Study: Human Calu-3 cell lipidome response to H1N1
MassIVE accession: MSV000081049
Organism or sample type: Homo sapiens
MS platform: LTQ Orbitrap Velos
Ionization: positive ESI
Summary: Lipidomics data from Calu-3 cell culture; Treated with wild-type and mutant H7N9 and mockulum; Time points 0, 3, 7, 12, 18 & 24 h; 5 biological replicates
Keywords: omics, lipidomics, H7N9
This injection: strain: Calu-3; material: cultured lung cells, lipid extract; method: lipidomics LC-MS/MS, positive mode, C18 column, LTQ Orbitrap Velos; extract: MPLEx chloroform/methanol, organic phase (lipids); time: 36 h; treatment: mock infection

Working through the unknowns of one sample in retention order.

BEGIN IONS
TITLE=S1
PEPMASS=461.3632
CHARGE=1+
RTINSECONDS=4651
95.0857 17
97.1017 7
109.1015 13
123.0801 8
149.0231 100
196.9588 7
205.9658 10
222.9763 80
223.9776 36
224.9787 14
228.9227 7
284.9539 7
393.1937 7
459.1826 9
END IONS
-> Low-mass fragments fit 109.1015 C8H13+, 97.1017 C7H13+, 95.0857 C7H11+. No confident formula. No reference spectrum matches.

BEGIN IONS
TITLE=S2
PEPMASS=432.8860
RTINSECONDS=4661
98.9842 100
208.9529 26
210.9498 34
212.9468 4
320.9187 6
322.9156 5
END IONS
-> Reads as inorganic or metal-containing ion. (p = 0.80)

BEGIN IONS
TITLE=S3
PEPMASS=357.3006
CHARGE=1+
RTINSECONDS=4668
96.0947 5
115.0390 100 C5H7O3+
121.1012 8 C9H13+
135.1164 5 C10H15+
191.1067 6
214.8719 5
224.9786 7
272.9132 9
274.9667 8
287.0068 29
315.1741 6
317.0165 6
325.8885 5
330.8076 5
END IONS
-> Likely formula C21H40O4 ([M+H]+, ion C21H41O4+). Likely class: Fatty Acyls. (p = 0.86).
Chance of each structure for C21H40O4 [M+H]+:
6% 5-hexadecoxy-5-oxopentanoic acid, CCCCCCCCCCCCCCCCOC(=O)CCCC(=O)O
6% bis(2-ethylhexyl) pentanedioate, CCCCC(CC)COC(=O)CCCC(=O)OCC(CC)CCCC
88% other

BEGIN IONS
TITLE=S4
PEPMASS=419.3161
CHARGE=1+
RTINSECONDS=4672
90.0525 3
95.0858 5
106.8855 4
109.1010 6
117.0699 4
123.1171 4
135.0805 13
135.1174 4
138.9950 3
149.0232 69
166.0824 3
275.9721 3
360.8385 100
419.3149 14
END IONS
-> Likely formula C26H42O4 ([M+H]+, ion C26H43O4+).

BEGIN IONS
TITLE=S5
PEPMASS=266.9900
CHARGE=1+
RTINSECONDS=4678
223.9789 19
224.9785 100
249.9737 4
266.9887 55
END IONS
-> Reads as inorganic or metal-containing ion. (p = 0.80)

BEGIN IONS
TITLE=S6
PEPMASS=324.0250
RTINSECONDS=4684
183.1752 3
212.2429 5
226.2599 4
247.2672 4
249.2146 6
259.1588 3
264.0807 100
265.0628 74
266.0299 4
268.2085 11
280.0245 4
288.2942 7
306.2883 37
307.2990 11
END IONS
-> Reads as inorganic or metal-containing ion. This scan alone may not settle the call. (p = 0.78)

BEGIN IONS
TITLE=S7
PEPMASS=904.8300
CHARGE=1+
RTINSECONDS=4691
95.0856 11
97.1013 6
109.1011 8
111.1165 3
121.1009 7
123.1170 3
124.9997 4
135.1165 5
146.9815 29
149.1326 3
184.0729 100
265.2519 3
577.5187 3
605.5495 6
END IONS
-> Low-mass fragments fit 121.1009 C9H13+, 109.1011 C8H13+, 97.1013 C7H13+, 95.0856 C7H11+. No confident formula. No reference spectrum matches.

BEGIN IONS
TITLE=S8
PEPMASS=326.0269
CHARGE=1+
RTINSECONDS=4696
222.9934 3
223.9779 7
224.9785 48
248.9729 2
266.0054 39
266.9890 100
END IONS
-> Reads as inorganic or metal-containing ion. This scan alone may not settle the call. (p = 0.78)

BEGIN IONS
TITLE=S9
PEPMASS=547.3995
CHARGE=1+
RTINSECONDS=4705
95.0854 3
109.1014 3
120.9956 3
121.0650 3
121.1010 3
133.0854 4
193.0127 40 C9H5O5+
224.9781 2
263.0183 4
305.1378 100 C17H21O5+
467.2234 4
END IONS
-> Likely formula C33H54O6 ([M+H]+, ion C33H55O6+). Likely class: Benzene and substituted derivatives. (p = 0.97).
Chance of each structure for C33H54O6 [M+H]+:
25% Tris(2-ethylhexyl)trimellitate, CCCCC(CC)COC(=O)c1ccc(C(=O)OCC(CC)CCCC)c(C(=O)OCC(CC)CCCC)c1
19% trioctyl benzene-1,2,4-tricarboxylate, CCCCCCCCOC(=O)c1ccc(C(=O)OCCCCCCCC)c(C(=O)OCCCCCCCC)c1
5% tris(6-methylheptyl) benzene-1,2,4-tricarboxylate, CC(C)CCCCCOC(=O)c1ccc(C(=O)OCCCCCC(C)C)c(C(=O)OCCCCCC(C)C)c1
51% other

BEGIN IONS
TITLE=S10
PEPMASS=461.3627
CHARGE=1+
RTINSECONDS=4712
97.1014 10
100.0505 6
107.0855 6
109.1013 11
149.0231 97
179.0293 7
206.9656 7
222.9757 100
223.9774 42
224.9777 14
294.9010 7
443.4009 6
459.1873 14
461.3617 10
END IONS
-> Best ion formula, uncertain: C29H49O4+. This scan alone may not settle the call.

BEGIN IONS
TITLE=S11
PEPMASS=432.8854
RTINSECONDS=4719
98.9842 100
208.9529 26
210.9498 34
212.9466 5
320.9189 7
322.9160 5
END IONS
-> Reads as inorganic or metal-containing ion. (p = 0.80)

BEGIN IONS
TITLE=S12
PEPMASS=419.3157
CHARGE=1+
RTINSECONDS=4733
109.1013 6 C8H13+
117.0700 4 C9H9+
135.0804 16 C9H11O+
149.0231 91 C8H5O3+
188.0561 4
207.9631 3
247.1615 3
312.3180 3
360.8386 100
382.0355 3
407.4977 4
419.3209 16
END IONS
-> Likely formula C26H42O4 ([M+H]+, ion C26H43O4+). (p = 0.86).
Chance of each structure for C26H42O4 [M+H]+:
30% Diisononyl phthalate, CC(C)CCCCCCOC(=O)c1ccccc1C(=O)OCCCCCCC(C)C
4% Octyl decyl phthalate, CCCCCCCCCCOC(=O)c1ccccc1C(=O)OCCCCCCCC
66% other

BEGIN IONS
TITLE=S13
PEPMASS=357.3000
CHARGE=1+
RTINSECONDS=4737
106.8851 4
115.0390 100 C5H7O3+
116.9722 4
133.0498 8 C5H9O4+
207.9599 5
273.9775 4
274.9684 5
287.0069 25
296.9209 8
314.9274 5
315.0109 11
317.0151 16
332.9353 6
357.3009 19 C21H41O4+ (precursor)
END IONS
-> Likely formula C21H40O4 ([M+H]+, ion C21H41O4+). (p = 0.80).
Chance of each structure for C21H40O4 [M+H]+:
13% 5-hexadecoxy-5-oxopentanoic acid, CCCCCCCCCCCCCCCCOC(=O)CCCC(=O)O
7% bis(2-ethylhexyl) pentanedioate, CCCCC(CC)COC(=O)CCCC(=O)OCC(CC)CCCC
80% other

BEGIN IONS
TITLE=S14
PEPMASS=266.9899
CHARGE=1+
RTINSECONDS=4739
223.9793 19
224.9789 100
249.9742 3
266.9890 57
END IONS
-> Reads as inorganic or metal-containing ion. (p = 0.80)

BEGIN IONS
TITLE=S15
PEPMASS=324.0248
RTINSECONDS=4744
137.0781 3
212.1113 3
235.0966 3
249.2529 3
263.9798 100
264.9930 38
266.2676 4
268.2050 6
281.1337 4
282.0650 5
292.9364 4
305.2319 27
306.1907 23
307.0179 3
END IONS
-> Reads as inorganic or metal-containing ion. This scan alone may not settle the call. (p = 0.78)

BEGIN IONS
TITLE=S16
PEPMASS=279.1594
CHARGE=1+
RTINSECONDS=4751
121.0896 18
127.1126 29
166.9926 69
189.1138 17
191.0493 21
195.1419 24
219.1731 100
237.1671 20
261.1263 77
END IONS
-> Best ion formula, uncertain: C16H23O4+.

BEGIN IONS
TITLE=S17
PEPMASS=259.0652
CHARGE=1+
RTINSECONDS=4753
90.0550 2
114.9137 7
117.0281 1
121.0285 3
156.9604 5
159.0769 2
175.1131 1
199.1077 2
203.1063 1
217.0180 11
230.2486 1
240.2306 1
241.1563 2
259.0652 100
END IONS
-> Neutral losses: C3H6 to 217.0180. No confident formula. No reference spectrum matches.

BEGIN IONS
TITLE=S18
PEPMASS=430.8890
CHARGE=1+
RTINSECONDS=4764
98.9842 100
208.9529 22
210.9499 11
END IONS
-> Reads as inorganic or metal-containing ion. (p = 0.80)

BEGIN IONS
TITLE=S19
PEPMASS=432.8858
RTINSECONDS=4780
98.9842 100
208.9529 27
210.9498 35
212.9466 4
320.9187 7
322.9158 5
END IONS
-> Reads as inorganic or metal-containing ion. (p = 0.80)

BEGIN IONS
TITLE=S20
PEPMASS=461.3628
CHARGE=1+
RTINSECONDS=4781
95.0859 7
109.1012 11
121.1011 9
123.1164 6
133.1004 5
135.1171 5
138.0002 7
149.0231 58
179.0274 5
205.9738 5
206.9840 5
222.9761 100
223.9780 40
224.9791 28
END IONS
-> Low-mass fragments fit 135.1171 C10H15+, 123.1164 C9H15+, 121.1011 C9H13+, 109.1012 C8H13+, 95.0859 C7H11+. No confident formula. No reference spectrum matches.

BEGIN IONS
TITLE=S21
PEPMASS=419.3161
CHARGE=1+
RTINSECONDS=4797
95.0860 7 C7H11+
97.1010 5 C7H13+
109.1012 3
123.1172 6 C9H15+
128.0467 3
135.0804 17 C9H11O+
149.0230 95 C8H5O3+
157.8863 3
207.9669 4
222.9747 6
223.9801 4
264.9901 4
360.8383 100
377.2597 4
END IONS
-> Likely formula C26H42O4 ([M+H]+, ion C26H43O4+). (p = 0.85).
Chance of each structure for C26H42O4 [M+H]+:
30% Diisononyl phthalate, CC(C)CCCCCCOC(=O)c1ccccc1C(=O)OCCCCCCC(C)C
4% Octyl decyl phthalate, CCCCCCCCCCOC(=O)c1ccccc1C(=O)OCCCCCCCC
66% other

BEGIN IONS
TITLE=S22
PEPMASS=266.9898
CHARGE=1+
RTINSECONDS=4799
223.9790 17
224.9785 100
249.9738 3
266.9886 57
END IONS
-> Reads as inorganic or metal-containing ion. (p = 0.80)

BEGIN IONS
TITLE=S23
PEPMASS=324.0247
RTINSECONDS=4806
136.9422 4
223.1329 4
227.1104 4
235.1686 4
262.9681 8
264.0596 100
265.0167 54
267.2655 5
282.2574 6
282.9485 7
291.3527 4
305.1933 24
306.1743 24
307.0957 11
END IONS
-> Reads as inorganic or metal-containing ion. This scan alone may not settle the call. (p = 0.78)

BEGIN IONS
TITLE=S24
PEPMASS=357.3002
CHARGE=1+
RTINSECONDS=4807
115.0389 100 C5H7O3+
123.1176 5 C9H15+
133.0495 5 C5H9O4+
205.9657 6
207.9668 10
274.9672 6
285.0105 6
287.0075 20
314.9276 5
315.0117 13
317.0136 15
332.9376 10
334.9924 6
339.2314 6
END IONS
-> Likely formula C21H40O4 ([M+H]+, ion C21H41O4+). (p = 0.79).
Chance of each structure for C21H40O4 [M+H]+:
13% 5-hexadecoxy-5-oxopentanoic acid, CCCCCCCCCCCCCCCCOC(=O)CCCC(=O)O
7% bis(2-ethylhexyl) pentanedioate, CCCCC(CC)COC(=O)CCCC(=O)OCC(CC)CCCC
80% other

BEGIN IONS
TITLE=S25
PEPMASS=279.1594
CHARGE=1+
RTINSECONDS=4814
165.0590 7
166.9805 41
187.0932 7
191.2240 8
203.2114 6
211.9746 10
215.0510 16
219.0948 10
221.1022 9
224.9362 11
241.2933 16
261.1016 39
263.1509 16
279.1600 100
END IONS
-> Ion formula C16H23O4+; adduct and structure open. This scan alone may not settle the call.

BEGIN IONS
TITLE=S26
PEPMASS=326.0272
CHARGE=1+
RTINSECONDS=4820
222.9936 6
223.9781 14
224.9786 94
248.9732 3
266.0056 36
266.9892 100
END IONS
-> Reads as inorganic or metal-containing ion. This scan alone may not settle the call. (p = 0.78)

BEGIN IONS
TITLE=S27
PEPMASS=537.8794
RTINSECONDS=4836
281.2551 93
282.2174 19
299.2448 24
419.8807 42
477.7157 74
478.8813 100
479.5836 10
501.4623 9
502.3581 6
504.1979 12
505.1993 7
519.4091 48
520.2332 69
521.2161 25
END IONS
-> Reads as inorganic or metal-containing ion. This scan alone may not settle the call. (p = 0.78)

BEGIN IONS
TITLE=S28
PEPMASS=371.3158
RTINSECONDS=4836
101.0596 38 C5H9O2+
104.9925 10
106.0866 9
111.0440 97 C6H7O2+
116.9679 18
129.0545 100 C6H9O3+
133.0857 28
147.0649 18 C6H11O4+
195.0356 94
207.9650 6
268.2630 17
285.0087 33
285.9057 14
355.0698 22
END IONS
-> Tentatively Di(2-ethylhexyl) adipate, CCCCC(CC)COC(=O)CCCCC(=O)OCC(CC)CCCC (C22H42O4, [M+H]+). Likely class: Fatty Acyls. (p = 0.66).
Chance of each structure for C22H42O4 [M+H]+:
66% Di(2-ethylhexyl) adipate, CCCCC(CC)COC(=O)CCCCC(=O)OCC(CC)CCCC
8% Dioctyl adipate, CCCCCCCCOC(=O)CCCCC(=O)OCCCCCCCC
3% 6-hexadecoxy-6-oxohexanoic acid, CCCCCCCCCCCCCCCCOC(=O)CCCCC(=O)O
23% other

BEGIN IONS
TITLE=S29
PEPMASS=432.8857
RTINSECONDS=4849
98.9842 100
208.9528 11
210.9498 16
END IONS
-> Reads as inorganic or metal-containing ion. (p = 0.80)
